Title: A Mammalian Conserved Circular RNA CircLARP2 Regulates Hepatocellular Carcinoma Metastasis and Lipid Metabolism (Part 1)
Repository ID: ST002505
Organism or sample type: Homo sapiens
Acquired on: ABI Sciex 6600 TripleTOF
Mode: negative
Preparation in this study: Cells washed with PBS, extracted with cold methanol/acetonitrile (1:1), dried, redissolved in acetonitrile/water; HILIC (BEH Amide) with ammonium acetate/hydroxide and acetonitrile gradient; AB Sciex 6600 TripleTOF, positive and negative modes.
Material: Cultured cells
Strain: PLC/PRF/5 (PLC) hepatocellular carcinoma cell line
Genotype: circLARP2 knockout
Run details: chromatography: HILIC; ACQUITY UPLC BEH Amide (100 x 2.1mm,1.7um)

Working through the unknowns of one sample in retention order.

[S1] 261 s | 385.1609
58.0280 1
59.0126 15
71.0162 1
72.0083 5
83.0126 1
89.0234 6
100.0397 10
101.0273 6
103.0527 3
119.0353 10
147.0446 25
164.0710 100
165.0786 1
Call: Best ion formula, uncertain: C17H25N2O8-. Confidence 0.59.
Fragment ions: 164.0710 C9H10NO2-; 147.0446 C9H7O2-; 119.0353 C4H7O4-; 100.0397 C4H6NO2-; 89.0234 C3H5O3-; 72.0083 C2H2NO2-

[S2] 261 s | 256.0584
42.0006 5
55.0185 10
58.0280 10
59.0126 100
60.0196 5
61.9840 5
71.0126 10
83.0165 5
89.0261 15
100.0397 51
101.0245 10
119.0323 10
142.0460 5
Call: Best ion formula, uncertain: C8H15ClNO6-. A better scan would help confirm this.

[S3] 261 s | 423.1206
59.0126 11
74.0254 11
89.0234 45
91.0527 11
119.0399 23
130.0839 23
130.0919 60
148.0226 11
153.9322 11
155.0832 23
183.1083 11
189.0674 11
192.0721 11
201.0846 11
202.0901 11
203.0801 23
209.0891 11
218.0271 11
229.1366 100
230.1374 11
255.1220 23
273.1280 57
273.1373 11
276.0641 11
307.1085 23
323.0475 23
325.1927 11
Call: Small ions: 89.0234 C3H5O3-, 74.0254 C2H4NO2-. Possible markers: 89.0234 (lactate). No formula scored well. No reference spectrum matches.

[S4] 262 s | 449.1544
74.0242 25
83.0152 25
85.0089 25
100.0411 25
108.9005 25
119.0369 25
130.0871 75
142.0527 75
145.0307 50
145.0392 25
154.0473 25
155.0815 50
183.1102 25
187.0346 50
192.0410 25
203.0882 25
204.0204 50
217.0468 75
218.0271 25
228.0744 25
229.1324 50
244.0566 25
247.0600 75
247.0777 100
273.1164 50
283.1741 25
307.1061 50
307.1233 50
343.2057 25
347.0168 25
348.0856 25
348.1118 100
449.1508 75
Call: Small ions: 100.0411 C4H6NO2-, 74.0242 C2H4NO2-. Possible markers: 74.0242 (glycinate). No formula scored well. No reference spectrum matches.

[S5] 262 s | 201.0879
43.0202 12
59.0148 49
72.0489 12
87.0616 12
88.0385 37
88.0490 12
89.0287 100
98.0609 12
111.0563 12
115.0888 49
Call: Composition C8H13N2O4-; not identified further. Another ion of the same compound would help confirm this. Much of the strong signal is not assigned to this ion.

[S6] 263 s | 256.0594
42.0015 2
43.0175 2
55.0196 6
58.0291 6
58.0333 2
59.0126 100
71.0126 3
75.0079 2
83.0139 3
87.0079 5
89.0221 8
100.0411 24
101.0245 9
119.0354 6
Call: Ion C8H15ClNO6-, likely [M+Cl]- of C8H15NO6; structure open.

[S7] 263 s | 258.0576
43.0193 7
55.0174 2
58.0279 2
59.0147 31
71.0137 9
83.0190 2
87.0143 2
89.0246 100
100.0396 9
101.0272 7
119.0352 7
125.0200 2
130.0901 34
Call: Small ions: 100.0396 C4H6NO2-, 71.0137 C3H3O2-, 59.0147 C2H3O2-, 43.0193 C2H3O-. No formula scored well. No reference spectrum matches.

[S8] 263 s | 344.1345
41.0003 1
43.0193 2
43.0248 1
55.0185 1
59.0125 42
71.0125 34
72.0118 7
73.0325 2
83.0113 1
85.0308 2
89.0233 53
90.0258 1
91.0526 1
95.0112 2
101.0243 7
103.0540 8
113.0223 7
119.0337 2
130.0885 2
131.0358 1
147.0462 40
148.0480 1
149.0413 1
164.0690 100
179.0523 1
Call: Small ions: 101.0243 C4H5O3-, 89.0233 C3H5O3-. Possible markers: 89.0233 (lactate). No formula scored well. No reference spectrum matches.

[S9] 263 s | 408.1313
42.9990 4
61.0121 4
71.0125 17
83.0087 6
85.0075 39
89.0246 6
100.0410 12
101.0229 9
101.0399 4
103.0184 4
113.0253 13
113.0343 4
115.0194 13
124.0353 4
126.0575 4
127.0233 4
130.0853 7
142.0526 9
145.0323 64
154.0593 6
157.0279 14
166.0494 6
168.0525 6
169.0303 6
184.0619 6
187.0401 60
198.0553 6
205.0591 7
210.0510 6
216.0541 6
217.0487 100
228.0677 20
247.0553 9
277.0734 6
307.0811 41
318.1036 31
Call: Precursor loses C6H12O6 to 228.0677. Small ions: 100.0410 C4H6NO2-, 89.0246 C3H5O3-. No formula scored well. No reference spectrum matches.

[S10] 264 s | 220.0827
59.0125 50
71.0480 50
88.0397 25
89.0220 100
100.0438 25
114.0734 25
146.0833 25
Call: Composition C8H14NO6-; not identified further. A better scan would help confirm this. Much of the strong signal is not assigned to this ion.

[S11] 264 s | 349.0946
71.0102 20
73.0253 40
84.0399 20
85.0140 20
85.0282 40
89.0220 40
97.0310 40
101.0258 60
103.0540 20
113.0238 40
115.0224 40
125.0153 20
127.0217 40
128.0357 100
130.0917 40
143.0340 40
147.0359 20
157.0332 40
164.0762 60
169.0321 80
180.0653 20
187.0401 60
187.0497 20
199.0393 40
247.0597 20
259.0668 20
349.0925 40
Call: Precursor loses C6H12O6 to 169.0321. Small ions: 128.0357 C5H6NO3-, 113.0238 C5H5O3-. Possible markers: 113.0238 (hexuronic acid or hexose fragment). No formula scored well. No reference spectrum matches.

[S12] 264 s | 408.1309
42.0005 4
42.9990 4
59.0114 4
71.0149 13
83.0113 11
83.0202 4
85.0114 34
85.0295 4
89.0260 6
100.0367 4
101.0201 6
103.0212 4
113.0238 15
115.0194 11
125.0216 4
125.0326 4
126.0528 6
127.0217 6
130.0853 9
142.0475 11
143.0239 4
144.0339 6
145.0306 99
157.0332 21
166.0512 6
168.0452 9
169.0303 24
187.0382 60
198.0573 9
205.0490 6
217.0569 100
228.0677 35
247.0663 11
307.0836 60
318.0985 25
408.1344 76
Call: Precursor loses C6H12O6 to 228.0677. Small ions: 113.0238 C5H5O3-. No formula scored well. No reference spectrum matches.

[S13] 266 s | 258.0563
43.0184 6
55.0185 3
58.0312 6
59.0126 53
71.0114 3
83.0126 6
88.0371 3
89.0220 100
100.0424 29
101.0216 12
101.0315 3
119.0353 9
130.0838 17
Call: Best ion formula, uncertain: C8H15ClNO6-. What was isolated is the M+2 isotope of that ion.

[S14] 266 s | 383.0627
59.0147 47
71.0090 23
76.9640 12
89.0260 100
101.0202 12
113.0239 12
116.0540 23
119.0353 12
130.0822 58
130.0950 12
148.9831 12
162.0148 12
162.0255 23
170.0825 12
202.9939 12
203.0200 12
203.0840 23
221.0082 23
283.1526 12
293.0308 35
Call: Small ions: 170.0825 C8H12NO3-, 113.0239 C5H5O3-, 59.0147 C2H3O2-. No formula scored well. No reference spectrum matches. The spectrum may be mixed.

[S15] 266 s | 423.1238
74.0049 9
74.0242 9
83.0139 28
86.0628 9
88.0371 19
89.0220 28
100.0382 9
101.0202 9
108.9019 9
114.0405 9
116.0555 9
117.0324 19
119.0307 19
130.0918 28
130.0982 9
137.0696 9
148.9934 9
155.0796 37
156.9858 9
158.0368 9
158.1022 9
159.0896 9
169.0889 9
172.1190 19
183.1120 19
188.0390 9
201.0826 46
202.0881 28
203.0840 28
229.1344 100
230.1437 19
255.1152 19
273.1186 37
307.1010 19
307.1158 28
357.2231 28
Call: Small ions: 172.1190 C6H14N5O-, 83.0139 C4H3O2-, 74.0242 C2H4NO2-. No formula scored well. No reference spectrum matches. The spectrum may be mixed.

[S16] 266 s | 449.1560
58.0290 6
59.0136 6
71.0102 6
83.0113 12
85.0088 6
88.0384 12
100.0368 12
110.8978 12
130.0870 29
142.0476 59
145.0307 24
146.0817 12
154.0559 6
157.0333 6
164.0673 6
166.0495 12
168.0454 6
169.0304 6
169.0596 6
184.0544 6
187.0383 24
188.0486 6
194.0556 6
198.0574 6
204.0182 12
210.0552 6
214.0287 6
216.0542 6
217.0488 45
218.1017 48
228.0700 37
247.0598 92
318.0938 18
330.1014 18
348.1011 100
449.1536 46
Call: Small ions: 146.0817 C6H12NO3-, 59.0136 C2H3O2-, 58.0290 C2H4NO-. No formula scored well. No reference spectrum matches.
